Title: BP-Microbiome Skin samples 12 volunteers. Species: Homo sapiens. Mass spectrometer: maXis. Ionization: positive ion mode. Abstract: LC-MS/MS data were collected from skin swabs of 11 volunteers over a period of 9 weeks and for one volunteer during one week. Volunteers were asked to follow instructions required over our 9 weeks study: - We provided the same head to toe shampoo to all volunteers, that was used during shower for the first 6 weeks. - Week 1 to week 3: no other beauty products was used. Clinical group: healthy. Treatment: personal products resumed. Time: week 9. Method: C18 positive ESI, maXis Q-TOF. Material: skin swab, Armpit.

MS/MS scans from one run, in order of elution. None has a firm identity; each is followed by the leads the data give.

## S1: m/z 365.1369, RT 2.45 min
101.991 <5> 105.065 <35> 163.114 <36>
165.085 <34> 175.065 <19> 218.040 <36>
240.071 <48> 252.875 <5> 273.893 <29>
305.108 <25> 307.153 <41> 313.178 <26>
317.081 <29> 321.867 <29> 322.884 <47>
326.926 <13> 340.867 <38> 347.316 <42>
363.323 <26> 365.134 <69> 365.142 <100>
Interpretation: Ion formula probably C20H22NaO5+. This ion alone may not settle the call. Much of the strong signal is not assigned to this ion.

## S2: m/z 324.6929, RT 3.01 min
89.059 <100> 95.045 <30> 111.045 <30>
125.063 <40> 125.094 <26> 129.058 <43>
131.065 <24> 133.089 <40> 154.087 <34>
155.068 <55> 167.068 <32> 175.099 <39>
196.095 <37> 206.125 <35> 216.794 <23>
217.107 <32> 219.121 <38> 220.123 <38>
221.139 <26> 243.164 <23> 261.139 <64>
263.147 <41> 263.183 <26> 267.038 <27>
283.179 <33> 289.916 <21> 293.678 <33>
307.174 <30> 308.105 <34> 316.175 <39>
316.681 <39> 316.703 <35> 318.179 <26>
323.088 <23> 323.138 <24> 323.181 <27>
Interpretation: Low-mass fragments fit 111.045 C6H7O2+, 89.059 C4H9O2+. Often a marker: 89.059 (polyethylene glycol unit); isomers are possible.

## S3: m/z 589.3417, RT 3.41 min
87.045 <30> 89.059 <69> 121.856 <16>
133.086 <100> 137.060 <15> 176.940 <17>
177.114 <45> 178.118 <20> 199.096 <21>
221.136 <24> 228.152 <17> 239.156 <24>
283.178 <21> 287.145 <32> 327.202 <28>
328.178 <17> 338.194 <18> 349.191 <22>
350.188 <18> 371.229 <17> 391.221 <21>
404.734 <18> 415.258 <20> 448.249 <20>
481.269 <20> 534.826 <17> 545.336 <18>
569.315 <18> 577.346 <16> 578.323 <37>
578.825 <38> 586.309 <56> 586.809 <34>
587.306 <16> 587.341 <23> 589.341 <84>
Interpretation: Low-mass fragments fit 89.059 C4H9O2+, 87.045 C4H7O2+. Often a marker: 89.059 (polyethylene glycol unit); isomers are possible.
